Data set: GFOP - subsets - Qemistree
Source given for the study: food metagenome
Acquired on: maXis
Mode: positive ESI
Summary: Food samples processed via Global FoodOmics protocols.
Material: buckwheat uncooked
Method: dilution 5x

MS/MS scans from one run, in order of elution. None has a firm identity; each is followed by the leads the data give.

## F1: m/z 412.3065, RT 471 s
{"m_z": [265.2530,247.2416,149.1334,149.0591,148.0602,135.1173,131.0512,130.0494,121.0998,109.1022,102.0550,95.0863,93.0678,85.0451,84.0451,83.0868,69.0698], "intensity": [8,3,2,3,100,7,7,96,4,3,26,5,3,3,34,3,3], "label": ["C18H33O+ (loss of C5H9NO4)","","","","C5H10NO4+","C10H15+","","C5H8NO3+","C9H13+","","C4H8NO2+","C7H11+","","","C4H6NO+","",""]}
Assignment: A weak lead: FA 18:1 amide of glutamic acid, C23H41NO5, [M+H]+.

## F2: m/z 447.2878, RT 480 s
{"m_z": [445.3254,444.3376,184.0447,183.0404,155.0096,116.9967,98.9832], "intensity": [3,6,3,46,100,3,28], "label": ["","","","C5H12O5P+","C3H8O5P+","","H4O4P+"]}
Assignment: Ion formula probably C23H44O6P+. This ion alone may not settle the call.

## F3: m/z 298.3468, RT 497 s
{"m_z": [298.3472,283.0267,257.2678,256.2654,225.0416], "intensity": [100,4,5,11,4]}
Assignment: Ion formula probably C20H44N+.

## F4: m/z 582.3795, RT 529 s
{"m_z": [558.0173,411.3732,410.3643,399.3776,398.3727,397.3687,260.0542,173.0204,155.0091,98.9851,88.0403], "intensity": [2,5,14,3,26,100,2,9,11,3,4], "label": ["","","C25H48NO3+ (loss of C3H9O6P)","","","C25H49O3+ (loss of C3H8NO6P)","","C3H10O6P+","C3H8O5P+","",""]}
Assignment: A weak lead: LPS 22:0, C28H56NO9P, [M+H]+.

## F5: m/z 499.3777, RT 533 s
{"m_z": [499.3754,482.3733,481.3648,469.3600,468.3509,467.3506,441.3356,434.3257,416.2881,415.2852,414.3045,397.2807,347.2489,345.2400,329.2122,275.1974,271.2014,271.1685,263.1568,233.1518,193.1219,111.0427], "intensity": [17,7,15,6,40,100,8,6,3,6,4,5,4,4,5,9,5,4,5,5,6,3], "label": ["C30H52NaO4+ (precursor)","","C30H50NaO3+ (loss of H2O)","","","C29H48NaO3+ (loss of CH4O)","","","","","","","","","","C16H28NaO2+","C17H28NaO+","","","","C12H17O2+",""]}
Assignment: Ion formula probably C30H52NaO4+. This scan alone may not settle the call.

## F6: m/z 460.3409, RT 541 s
{"m_z": [460.3405,402.3036,401.3022,179.0859,178.0835,138.0929], "intensity": [100,2,3,3,35,1], "label": ["C26H47NNaO4+ (precursor)","","","","C8H13NNaO2+",""]}
Assignment: Ion formula probably C26H47NNaO4+. This ion alone may not settle the call.

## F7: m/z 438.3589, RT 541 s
{"m_z": [156.1016,139.0942,139.0769,138.0908,122.0666,121.0648,96.0811,95.0845,93.0700,79.0550], "intensity": [17,11,4,100,3,20,15,9,13,6], "label": ["C8H14NO2+","","","C8H12NO+","","C8H9O+","C6H10N+","C7H11+","C7H9+","C6H7+"]}
Assignment: Ion formula probably C26H48NO4+.

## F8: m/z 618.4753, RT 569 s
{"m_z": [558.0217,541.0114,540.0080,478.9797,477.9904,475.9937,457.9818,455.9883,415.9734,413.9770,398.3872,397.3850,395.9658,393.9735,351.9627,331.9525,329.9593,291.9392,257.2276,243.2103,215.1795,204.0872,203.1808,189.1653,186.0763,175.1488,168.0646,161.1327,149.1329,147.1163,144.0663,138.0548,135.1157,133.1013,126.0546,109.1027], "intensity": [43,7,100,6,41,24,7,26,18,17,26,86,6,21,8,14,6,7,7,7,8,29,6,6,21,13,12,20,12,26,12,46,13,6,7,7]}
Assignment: Ion formula probably C37H64NO6+.

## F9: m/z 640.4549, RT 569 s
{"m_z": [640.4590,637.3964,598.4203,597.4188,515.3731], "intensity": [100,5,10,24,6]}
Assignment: Ion formula probably C37H63NNaO6+. This ion alone may not settle the call.

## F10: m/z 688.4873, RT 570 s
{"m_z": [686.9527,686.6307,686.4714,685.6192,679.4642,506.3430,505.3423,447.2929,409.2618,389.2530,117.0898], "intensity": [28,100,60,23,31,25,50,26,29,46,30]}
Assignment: Ion formula probably C37H71NO8P+. This scan alone may not settle the call.

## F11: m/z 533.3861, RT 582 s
{"m_z": [503.2884,179.0618,178.0564,177.0546,149.0517,145.0292,117.0362], "intensity": [3,3,11,100,3,23,4], "label": ["","","","C10H9O3+","","C9H5O2+",""]}
Assignment: Likely COc1cc(C=CC(=O)OCCCCCCCCCCCCCCCCCCCCCC(=O)O)ccc1O or a close isomer (C32H52O6, [M+H]+). Likely class: Cinnamic acids and derivatives.
Ranked candidates for C32H52O6 [M+H]+: 0.70 COc1cc(C=CC(=O)OCCCCCCCCCCCCCCCCCCCCCC(=O)O)ccc1O; 0.30 something else

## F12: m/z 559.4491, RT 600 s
{"m_z": [542.4404,541.4370,209.0927,191.0815,175.0596,174.0551,173.0711,163.0584,162.0551,148.0377,146.0592], "intensity": [6,7,2,25,9,100,2,5,38,3,10], "label": ["","C34H57N2O3+ (loss of H2O)","","C10H11N2O2+","","C10H8NO2+","","","C9H8NO2+","","C9H8NO+"]}
Assignment: Ion C34H59N2O4+, likely [M+H]+ of C34H58N2O4; structure open.
Ranked candidates for C34H58N2O4 [M+H]+: 0.17 CCCCCCCCCCCCCCCCCCCCCCCC(=O)NCCC1(O)C(=O)Nc2ccc(O)cc21 (in silico); 0.83 something else

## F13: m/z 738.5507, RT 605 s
{"m_z": [738.5519,736.5345,601.5250,599.4949,598.4932,597.4893,337.2724,335.2573,306.2789,304.2661,263.2382,262.2525,149.1324,109.1015], "intensity": [100,1,1,2,9,20,1,1,1,1,1,1,1,1], "label": ["C40H77NNaO9+ (precursor)","","","","","C39H65O4+ (loss of CH12NNaO5)","","","","","C18H31O+","C18H32N+","",""]}
Assignment: A weak lead: HexCer 34:1;O3, C40H77NO9, [M+Na]+. This ion alone may not settle the call.

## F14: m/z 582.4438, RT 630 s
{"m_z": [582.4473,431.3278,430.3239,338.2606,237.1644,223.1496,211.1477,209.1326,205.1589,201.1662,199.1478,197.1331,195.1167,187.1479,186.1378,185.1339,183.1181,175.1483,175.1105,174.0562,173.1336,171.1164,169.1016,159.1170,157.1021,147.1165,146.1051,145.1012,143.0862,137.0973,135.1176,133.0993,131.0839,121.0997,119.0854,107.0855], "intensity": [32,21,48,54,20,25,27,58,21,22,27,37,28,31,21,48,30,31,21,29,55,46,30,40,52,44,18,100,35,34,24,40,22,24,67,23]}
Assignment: By mass alone: 171.1164 C13H15+, 169.1016 C13H13+, 159.1170 C12H15+, 157.1021 C12H13+, 147.1165 C11H15+, 145.1012 C11H13+, 143.0862 C11H11+, 135.1176 C10H15+, 119.0854 C9H11+, 107.0855 C8H11+.

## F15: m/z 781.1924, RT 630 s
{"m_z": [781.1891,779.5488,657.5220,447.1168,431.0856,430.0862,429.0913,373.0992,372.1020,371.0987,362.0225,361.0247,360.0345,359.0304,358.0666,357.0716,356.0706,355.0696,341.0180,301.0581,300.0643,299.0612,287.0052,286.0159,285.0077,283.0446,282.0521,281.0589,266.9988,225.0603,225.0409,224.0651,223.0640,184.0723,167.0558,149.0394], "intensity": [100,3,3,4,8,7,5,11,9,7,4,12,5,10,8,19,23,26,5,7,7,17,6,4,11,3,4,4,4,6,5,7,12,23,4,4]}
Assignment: Likely siloxane background ion. This scan alone may not settle the call.
